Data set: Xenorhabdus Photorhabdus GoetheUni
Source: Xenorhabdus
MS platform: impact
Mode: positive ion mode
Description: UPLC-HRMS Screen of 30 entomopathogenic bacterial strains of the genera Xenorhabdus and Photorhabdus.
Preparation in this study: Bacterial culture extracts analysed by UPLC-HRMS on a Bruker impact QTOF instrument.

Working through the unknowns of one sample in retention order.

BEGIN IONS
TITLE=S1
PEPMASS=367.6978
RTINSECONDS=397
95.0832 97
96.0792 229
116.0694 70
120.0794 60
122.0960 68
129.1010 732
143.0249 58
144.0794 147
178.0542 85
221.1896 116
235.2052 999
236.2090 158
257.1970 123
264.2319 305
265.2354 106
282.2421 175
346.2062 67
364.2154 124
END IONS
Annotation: Small ions: 122.0960 C8H12N+, 116.0694 C5H10NO2+.

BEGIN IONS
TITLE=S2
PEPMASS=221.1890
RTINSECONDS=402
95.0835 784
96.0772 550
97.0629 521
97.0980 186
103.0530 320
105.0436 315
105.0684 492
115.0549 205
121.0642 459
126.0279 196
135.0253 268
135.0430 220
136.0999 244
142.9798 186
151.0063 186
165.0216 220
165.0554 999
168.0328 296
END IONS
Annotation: Tentative composition C15H25O+. Some main peaks are unassigned, so the spectrum may be mixed.

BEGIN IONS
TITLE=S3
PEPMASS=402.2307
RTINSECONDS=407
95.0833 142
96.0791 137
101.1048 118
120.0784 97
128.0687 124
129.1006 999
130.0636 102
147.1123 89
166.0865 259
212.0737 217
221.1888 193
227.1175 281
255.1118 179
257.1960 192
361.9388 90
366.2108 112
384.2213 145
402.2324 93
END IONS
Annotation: Neutral losses: H2O to 384.2213, 2 H2O to 366.2108. Small ions: 101.1048 C5H13N2+.

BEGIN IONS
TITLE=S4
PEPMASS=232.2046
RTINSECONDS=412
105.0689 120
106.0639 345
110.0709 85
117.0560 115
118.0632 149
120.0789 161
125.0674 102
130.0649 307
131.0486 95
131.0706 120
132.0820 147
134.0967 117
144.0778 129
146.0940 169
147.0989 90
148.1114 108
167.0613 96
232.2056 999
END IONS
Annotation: Tentative composition C16H26N+.

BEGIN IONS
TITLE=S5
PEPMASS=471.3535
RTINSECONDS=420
95.0845 109 C7H11+
96.0786 194 C6H10N+
101.1064 115 C5H13N2+
116.0690 180 C5H10NO2+
120.0799 69 C8H10N+
129.1005 999
130.0641 71 C9H8N+
130.0835 71
143.0252 86
199.1797 109 C11H23N2O+
202.1236 77
227.1751 114
245.1852 146
250.1446 80
257.1974 138
268.2260 130 C16H30NO2+
329.2316 132
421.3164 108 C23H41N4O3+ (CH6O2 lost)
END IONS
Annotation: Tentative composition C24H47N4O5+. The call may need more than this one scan. (p = 0.64).
Possible structures for C24H46N4O5 [M+H]+ (probability): 0.28 NCCCCCC(=O)NCCCCCC(=O)NCCCCCC(=O)NCCCCCC(=O)O; 0.72 not listed

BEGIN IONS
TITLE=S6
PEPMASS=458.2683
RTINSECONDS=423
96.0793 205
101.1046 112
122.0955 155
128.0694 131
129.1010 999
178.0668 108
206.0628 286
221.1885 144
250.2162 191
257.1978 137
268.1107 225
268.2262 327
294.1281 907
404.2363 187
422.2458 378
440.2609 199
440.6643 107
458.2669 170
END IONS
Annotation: Neutral losses: 2 H2O to 422.2458, 3 H2O to 404.2363. Small ions: 101.1046 C5H13N2+.

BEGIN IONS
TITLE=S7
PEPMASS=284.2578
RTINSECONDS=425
95.0835 219 C7H11+
96.0789 346 C6H10N+
98.0947 232 C6H12N+
108.0798 98 C7H10N+
122.0953 119 C8H12N+
124.1108 216 C8H14N+
125.0947 385 C8H13O+
129.1016 89
208.2055 154 C14H26N+ (C3H8O2 lost)
221.1897 68 C15H25O+ (C2H9NO lost)
234.2212 999 C16H28N+ (CH6O2 lost)
235.2068 186
235.2237 161
252.2318 597 C16H30NO+ (CH4O lost)
253.2348 98
266.2479 109 C17H32NO+ (H2O lost)
270.2429 131 C16H32NO2+ (CH2 lost)
284.2582 150 precursor
END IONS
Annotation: C17H34NO2+; most likely C17H33NO2 as [M+H]+. No structure assigned. (p = 0.75)

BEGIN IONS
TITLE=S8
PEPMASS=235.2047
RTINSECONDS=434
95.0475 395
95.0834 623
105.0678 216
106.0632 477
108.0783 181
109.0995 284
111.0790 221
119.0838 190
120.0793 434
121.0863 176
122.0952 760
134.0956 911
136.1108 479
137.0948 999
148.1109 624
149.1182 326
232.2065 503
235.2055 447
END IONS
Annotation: Unassigned.

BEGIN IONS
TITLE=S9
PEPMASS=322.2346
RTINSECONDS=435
95.0835 281 C7H11+
96.0798 502 C6H10N+
97.0983 202
105.0675 578 C8H9+
122.0955 491 C8H12N+
128.1055 247 C7H14NO+
129.1013 999
134.0934 253 C9H12N+
139.0852 225
143.1225 267
147.1125 300
166.0721 368
195.1345 556 C12H19O2+
198.1225 213
268.2248 208 C16H30NO2+ (C3H2O lost)
269.2306 311
300.2570 222
301.2534 337
END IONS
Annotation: Tentative composition C19H32NO3+. This scan alone may not settle the call. (p = 0.78)

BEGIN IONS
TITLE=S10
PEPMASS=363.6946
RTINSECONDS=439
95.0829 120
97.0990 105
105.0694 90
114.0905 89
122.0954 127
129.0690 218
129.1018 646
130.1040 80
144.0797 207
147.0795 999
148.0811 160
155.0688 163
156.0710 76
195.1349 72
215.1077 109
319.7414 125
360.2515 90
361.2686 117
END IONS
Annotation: Small ions: 129.0690 C10H9+, 105.0694 C8H9+, 97.0990 C7H13+.

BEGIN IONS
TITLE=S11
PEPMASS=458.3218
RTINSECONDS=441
95.0837 36 C7H11+
101.1053 52 C5H13N2+
102.0536 32 C4H8NO2+
109.1003 41 C8H13+
129.1009 500
130.0851 454 C6H12NO2+
147.1114 658 C6H15N2O2+
148.1152 41
199.1102 65 C14H15O+
216.1356 96 C14H18NO+
234.1443 256
240.1346 32
266.2101 43 C16H28NO2+
284.2212 52 C16H30NO3+
312.2178 37
422.2984 37 C23H40N3O4+ (2 H2O lost)
440.3170 33
458.3217 999 precursor
END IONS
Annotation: Tentatively CCCCCCCCCCCC(=O)NC(CCC(=O)NC(CCCCN)C(=O)O)C(=O)O or a related isomer (C23H43N3O6, [M+H]+). (p = 0.52)

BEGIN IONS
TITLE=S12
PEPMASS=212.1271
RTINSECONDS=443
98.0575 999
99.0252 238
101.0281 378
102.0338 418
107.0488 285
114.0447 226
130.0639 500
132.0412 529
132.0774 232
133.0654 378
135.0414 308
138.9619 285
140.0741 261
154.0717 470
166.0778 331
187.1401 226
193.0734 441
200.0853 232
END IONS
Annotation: Tentative composition C11H18NO3+. Some main peaks are unassigned, so the spectrum may be mixed.

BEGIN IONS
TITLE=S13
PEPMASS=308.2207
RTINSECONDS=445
95.0833 62 C7H11+
106.0630 40 C7H8N+
117.0559 104
118.0630 83 C8H8N+
119.0709 54
120.0786 47 C8H10N+
122.0588 309 C7H8NO+
123.0622 40
129.1013 141
130.0636 93 C9H8N+
131.0709 65
132.0792 56 C9H10N+
134.0960 39
146.0952 88 C10H12N+
230.1894 999 C16H24N+ (C2H6O3 lost)
231.1932 166
248.2002 196 C16H26NO+ (C2H4O2 lost)
249.2020 62
END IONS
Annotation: C18H30NO3+; most likely C18H29NO3 as [M+H]+. No structure assigned. (p = 0.85)

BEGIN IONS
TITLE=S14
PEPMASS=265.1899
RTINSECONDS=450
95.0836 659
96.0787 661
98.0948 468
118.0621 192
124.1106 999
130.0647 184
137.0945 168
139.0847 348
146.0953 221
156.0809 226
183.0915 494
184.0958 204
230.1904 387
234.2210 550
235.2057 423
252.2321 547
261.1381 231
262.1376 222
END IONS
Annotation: Formula candidates: C15H25N2O2+, score 0.19. Small ions: 98.0948 C6H12N+.

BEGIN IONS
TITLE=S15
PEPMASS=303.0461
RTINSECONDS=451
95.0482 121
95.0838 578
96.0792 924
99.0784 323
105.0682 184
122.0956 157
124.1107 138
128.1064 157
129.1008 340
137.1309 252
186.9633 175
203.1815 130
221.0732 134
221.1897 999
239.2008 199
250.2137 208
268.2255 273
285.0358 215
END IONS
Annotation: Neutral losses: H2O to 285.0358.
